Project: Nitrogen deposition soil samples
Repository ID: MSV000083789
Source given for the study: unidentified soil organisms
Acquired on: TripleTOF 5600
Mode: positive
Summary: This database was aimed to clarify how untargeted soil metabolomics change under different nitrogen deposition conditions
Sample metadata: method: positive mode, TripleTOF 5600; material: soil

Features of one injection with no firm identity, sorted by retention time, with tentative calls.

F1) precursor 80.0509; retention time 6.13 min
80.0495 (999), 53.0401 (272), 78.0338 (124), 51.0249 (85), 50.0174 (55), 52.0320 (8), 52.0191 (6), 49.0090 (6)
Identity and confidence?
Composition C5H6N+; not identified further.

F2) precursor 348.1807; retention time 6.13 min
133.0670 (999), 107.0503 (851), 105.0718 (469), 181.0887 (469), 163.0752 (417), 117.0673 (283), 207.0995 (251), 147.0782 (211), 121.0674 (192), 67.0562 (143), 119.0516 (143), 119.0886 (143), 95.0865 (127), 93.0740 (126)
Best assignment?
Composition C19H26NO5+; not identified further. A better scan would help confirm this. Much of the strong signal is not assigned to this ion.

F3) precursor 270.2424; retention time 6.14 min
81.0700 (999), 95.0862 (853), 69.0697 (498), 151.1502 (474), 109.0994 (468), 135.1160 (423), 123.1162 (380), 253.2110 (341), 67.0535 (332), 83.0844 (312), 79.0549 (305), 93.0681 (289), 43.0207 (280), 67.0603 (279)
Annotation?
C16H32NO2+; most likely C16H28O2 as [M+NH4]+. No structure assigned. Confidence 0.74.
Peak assignments: 67.0535 = C5H7+; 69.0697 = C5H9+; 79.0549 = C6H7+; 81.0700 = C6H9+; 83.0844 = C6H11+; 95.0862 = C7H11+; 123.1162 = C9H15+; 135.1160 = C10H15+

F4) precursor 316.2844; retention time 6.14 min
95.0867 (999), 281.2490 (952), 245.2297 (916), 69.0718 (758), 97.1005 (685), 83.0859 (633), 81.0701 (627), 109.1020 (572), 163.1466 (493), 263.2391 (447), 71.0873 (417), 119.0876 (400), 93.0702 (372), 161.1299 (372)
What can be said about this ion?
Best ion formula, uncertain: C18H38NO3+. A better scan would help confirm this.

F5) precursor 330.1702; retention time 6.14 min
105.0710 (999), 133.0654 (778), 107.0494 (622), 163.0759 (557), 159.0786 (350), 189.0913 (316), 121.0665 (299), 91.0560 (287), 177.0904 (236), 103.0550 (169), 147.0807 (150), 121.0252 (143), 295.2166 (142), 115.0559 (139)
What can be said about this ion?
[M+NH4]+ of C19H20O4; a weak lead is c1cc(OCC2CO2)ccc1Cc1ccc(OCC2CO2)cc1 or something close to it. Likely class: Benzene and substituted derivatives. Confidence 0.55.
Structure candidates for C19H20O4 [M+NH4]+, most likely first: c1cc(OCC2CO2)ccc1Cc1ccc(OCC2CO2)cc1: 0.30; c1ccc(OCC2CO2)c(Cc2ccccc2OCC2CO2)c1: 0.12; c1ccc(OCC2CO2)c(Cc2ccc(OCC3CO3)cc2)c1: 0.07; other: 0.51
Peak assignments: 103.0550 = C8H7+; 105.0710 = C8H9+; 107.0494 = C7H7O+; 133.0654 = C9H9O+; 147.0807 = C10H11O+; 163.0759 = C10H11O2+; 177.0904 = C11H13O2+; 189.0913 = C12H13O2+

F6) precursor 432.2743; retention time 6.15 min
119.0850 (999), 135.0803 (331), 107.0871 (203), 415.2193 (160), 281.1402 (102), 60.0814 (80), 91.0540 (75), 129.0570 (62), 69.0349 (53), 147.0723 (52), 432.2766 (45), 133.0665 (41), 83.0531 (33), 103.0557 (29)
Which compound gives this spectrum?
Low-mass fragments fit 91.0540 C7H7+, 60.0814 C3H10N+.

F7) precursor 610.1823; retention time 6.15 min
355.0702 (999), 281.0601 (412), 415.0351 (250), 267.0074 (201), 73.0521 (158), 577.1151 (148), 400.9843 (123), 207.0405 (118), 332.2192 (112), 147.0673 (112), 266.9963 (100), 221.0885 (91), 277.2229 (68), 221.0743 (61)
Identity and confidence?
Likely siloxane background ion. A better scan would help confirm this. Confidence 0.88.

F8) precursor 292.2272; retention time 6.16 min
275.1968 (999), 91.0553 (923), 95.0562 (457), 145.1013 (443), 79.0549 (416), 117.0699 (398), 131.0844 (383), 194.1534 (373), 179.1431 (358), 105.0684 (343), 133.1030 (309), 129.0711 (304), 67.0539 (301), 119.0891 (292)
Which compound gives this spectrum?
Composition C18H30NO2+; not identified further.

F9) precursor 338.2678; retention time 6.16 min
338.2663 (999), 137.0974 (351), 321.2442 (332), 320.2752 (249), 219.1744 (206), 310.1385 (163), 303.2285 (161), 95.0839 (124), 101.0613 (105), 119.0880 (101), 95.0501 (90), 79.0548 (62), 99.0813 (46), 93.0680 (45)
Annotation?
Best ion formula, uncertain: C20H36NO3+. Confidence 0.86.
Peak assignments: 79.0548 = C6H7+; 95.0501 = C6H7O+; 99.0813 = C6H11O+; 137.0974 = C9H13O+; 219.1744 = C15H23O+; 321.2442 = C20H33O3+; 338.2663 = C20H36NO3+ precursor

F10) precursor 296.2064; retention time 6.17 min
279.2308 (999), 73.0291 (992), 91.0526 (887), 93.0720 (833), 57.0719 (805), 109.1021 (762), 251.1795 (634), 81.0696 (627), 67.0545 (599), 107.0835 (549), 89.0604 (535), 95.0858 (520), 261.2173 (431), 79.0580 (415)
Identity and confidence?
Low-mass fragments fit 109.1021 C8H13+, 95.0858 C7H11+, 89.0604 C4H9O2+, 81.0696 C6H9+, 73.0291 C3H5O2+, 67.0545 C5H7+.

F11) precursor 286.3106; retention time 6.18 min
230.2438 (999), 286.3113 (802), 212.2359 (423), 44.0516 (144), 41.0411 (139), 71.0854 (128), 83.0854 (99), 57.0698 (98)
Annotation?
C18H40NO+; most likely C18H39NO as [M+H]+. No structure assigned.

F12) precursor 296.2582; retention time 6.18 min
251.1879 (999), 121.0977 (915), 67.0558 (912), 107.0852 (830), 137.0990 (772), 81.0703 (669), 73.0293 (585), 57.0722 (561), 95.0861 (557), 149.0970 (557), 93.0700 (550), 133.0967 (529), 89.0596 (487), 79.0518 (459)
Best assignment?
Composition C18H34NO2+; not identified further.

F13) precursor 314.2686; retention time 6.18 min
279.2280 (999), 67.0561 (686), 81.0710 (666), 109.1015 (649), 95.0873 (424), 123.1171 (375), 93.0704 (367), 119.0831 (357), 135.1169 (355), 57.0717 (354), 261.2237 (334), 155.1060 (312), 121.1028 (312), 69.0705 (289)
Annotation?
Composition C18H36NO3+; not identified further. A better scan would help confirm this.

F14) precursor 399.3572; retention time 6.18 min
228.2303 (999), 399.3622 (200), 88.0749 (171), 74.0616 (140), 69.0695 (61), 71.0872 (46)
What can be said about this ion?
Composition C23H47N2O3+; not identified further. A better scan would help confirm this.

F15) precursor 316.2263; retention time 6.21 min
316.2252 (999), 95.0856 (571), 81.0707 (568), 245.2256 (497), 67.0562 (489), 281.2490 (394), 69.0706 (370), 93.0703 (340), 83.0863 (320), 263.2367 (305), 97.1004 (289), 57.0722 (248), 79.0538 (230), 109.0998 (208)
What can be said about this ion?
Best ion formula, uncertain: C20H30NO2+. A better scan would help confirm this. Confidence 0.55.
Peak assignments: 69.0706 = C5H9+; 79.0538 = C6H7+; 81.0707 = C6H9+; 83.0863 = C6H11+; 93.0703 = C7H9+; 95.0856 = C7H11+; 97.1004 = C7H13+; 245.2256 = C18H29+; 316.2252 = C20H30NO2+ precursor

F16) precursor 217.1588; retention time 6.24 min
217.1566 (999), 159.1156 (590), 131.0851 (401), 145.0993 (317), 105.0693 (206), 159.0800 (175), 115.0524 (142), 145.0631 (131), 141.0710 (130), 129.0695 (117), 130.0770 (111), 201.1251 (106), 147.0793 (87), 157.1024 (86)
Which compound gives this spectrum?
Low-mass fragments fit 157.1024 C12H13+, 131.0851 C10H11+, 129.0695 C10H9+.

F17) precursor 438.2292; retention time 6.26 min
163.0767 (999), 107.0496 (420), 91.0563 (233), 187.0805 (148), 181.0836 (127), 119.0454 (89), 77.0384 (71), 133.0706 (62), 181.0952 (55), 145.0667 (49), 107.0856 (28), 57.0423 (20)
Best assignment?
Best ion formula, uncertain: C26H32NO5+. A better scan would help confirm this.

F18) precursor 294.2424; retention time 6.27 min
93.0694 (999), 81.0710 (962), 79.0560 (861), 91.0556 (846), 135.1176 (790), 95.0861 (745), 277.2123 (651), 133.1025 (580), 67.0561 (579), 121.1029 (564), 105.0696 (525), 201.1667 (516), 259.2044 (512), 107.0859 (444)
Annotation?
Composition C18H32NO2+; not identified further. A better scan would help confirm this.

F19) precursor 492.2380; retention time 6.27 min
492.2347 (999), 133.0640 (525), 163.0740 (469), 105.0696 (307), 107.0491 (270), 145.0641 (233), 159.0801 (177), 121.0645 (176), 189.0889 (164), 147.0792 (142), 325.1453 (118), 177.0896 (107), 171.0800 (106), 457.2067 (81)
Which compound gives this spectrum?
C29H34NO6+; most likely C29H30O6 as [M+NH4]+. No structure assigned. Confidence 0.95.
Structure candidates for C29H30O6 [M+NH4]+, most likely first: c1ccc(OCC2CO2)c(Cc2cccc(Cc3ccccc3OCC3CO3)c2OCC2CO2)c1: 0.09; CC(c1ccc(OCC2CO2)cc1)(c1ccc(OCC2CO2)cc1)c1ccc(OCC2CO2)cc1: 0.06; c1cc(OCC2CO2)ccc1Cc1ccc(Cc2ccc(OCC3CO3)cc2)c(OCC2CO2)c1: 0.04; other: 0.81
Peak assignments: 105.0696 = C8H9+; 107.0491 = C7H7O+; 121.0645 = C8H9O+; 133.0640 = C9H9O+; 145.0641 = C10H9O+; 147.0792 = C10H11O+; 159.0801 = C11H11O+; 171.0800 = C12H11O+; 325.1453 = C20H21O4+; 492.2347 = C29H34NO6+ precursor

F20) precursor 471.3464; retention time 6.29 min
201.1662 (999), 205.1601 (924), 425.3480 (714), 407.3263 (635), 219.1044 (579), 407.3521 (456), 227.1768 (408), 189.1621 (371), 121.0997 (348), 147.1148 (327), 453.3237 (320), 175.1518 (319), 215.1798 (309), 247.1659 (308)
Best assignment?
Composition C30H47O4+; not identified further. Much of the strong signal is not assigned to this ion.

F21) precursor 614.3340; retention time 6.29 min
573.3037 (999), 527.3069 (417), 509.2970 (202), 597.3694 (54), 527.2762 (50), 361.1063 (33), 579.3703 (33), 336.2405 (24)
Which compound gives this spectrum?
Candidate ion formulas, none certain: C34H48NO9+, score 0.17.

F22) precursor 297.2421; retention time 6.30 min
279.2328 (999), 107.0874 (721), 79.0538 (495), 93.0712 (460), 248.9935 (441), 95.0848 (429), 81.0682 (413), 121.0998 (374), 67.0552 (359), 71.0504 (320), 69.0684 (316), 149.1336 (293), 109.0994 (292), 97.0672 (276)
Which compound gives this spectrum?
Composition C18H33O3+; not identified further.

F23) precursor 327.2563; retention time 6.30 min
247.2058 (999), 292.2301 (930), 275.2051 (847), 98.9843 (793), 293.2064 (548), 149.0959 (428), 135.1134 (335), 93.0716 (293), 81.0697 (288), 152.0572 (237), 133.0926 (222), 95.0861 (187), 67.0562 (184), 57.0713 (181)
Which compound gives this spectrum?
Low-mass fragments fit 95.0861 C7H11+, 81.0697 C6H9+.

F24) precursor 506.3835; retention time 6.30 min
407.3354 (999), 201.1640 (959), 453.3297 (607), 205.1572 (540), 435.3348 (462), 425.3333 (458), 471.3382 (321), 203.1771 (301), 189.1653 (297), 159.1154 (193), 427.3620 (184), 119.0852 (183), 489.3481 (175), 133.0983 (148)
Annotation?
Composition C30H52NO5+; not identified further. A better scan would help confirm this.

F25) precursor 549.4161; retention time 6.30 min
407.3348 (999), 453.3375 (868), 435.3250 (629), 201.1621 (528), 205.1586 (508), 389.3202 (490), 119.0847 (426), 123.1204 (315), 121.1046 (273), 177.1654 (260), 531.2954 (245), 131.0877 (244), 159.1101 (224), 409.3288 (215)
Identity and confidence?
Best ion formula, uncertain: C33H57O6+. Confidence 0.59.
Peak assignments: 119.0847 = C9H11+; 205.1586 = C14H21O+; 407.3348 = C22H47O6+; 409.3288 = C25H45O4+; 435.3250 = C30H43O2+; 453.3375 = C30H45O3+

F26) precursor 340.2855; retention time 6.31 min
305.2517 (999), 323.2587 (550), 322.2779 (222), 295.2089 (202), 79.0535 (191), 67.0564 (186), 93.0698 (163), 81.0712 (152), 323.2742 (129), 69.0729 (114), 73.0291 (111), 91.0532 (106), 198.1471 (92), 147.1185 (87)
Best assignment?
Composition C20H38NO3+; not identified further. A better scan would help confirm this.

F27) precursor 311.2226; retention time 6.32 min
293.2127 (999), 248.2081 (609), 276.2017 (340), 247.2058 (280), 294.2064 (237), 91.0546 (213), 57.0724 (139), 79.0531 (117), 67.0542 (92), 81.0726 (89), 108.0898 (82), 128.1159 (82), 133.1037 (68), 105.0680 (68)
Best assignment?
C18H31O4+; most likely C18H30O4 as [M+H]+. No structure assigned. Confidence 0.81.
Peak assignments: 67.0542 = C5H7+; 79.0531 = C6H7+; 91.0546 = C7H7+; 247.2058 = C17H27O+; 293.2127 = C18H29O3+

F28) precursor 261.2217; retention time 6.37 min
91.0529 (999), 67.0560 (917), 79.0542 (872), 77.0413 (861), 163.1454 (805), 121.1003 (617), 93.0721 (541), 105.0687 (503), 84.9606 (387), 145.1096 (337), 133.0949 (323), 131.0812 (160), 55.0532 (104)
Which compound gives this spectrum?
Best ion formula, uncertain: C18H29O+.

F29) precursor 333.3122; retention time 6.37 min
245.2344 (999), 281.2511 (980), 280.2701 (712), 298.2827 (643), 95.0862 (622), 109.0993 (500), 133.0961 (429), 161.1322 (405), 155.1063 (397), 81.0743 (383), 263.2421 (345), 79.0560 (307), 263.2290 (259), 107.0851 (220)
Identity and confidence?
Composition C18H41N2O3+; not identified further. This ion alone may not settle the call.
